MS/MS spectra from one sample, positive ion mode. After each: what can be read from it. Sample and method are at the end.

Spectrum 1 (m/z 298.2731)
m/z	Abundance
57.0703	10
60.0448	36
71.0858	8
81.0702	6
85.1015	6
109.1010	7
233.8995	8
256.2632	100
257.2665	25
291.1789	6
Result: Tentative composition C18H36NO2+. Elutes at 165 s.
Peak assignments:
m/z 57.0703 C4H9+
m/z 60.0448 C2H6NO+
m/z 71.0858 C5H11+
m/z 81.0702 C6H9+
m/z 85.1015 C6H13+
m/z 109.1010 C8H13+
m/z 256.2632 C16H34NO+ loss of C2H2O
Candidates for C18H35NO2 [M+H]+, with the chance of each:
N-acetylhexadecanamide, CCCCCCCCCCCCCCCC(=O)NC(C)=O, p=0.17
something else, p=0.83

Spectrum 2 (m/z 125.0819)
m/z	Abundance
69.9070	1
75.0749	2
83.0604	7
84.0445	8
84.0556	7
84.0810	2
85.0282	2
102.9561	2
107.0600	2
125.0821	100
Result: Tentative composition C5H9N4+. Elutes at 241 s.

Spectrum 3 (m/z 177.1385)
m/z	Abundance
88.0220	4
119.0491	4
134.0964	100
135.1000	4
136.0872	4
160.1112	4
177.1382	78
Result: C11H17N2+; most likely C11H16N2 as [M+H]+. No structure assigned. Elutes at 344 s.
Peak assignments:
m/z 134.0964 C9H12N+ loss of C2H5N
m/z 177.1382 C11H17N2+ precursor
Candidates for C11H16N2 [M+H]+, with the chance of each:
1-(3-Methylphenyl)piperazine, Cc1cccc(N2CCNCC2)c1, p=0.10
1-(4-methylphenyl)piperazine, Cc1ccc(N2CCNCC2)cc1, p=0.05
Ortho-Methylphenylpiperazine, Cc1ccccc1N1CCNCC1, p=0.03
1-methyl-3-phenylpiperazine, CN1CCNC(c2ccccc2)C1, p=0.03
something else, p=0.79

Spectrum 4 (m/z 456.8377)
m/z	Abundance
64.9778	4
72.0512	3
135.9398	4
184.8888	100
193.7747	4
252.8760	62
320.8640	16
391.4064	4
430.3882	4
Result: Reads as inorganic or metal-containing ion. Elutes at 345 s.

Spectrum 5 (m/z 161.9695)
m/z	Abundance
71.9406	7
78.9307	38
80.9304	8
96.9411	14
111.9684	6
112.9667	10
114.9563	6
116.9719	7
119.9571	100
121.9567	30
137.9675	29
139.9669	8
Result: Reads as inorganic or metal-containing ion. Elutes at 358 s.

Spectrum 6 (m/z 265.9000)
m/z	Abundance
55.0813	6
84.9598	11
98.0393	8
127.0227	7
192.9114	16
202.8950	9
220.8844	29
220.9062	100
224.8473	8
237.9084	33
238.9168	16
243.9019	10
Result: Reads as inorganic or metal-containing ion. Elutes at 381 s.

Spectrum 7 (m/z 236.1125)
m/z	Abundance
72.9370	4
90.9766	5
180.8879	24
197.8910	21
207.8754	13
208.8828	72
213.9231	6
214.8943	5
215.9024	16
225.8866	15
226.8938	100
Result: Reads as inorganic or metal-containing ion. Elutes at 403 s.

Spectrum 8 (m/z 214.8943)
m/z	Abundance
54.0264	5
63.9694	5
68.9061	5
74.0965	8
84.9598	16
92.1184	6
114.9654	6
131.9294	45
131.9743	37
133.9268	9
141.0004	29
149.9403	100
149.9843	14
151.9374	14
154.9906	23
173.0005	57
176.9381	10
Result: Reads as inorganic or metal-containing ion. Elutes at 404 s.

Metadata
MS platform: Q Exactive
Study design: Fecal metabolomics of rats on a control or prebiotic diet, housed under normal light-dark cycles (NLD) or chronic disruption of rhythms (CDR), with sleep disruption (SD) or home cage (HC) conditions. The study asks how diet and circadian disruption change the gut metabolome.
This injection: run type: blank
Project: ONR Primary - Rat - fecal
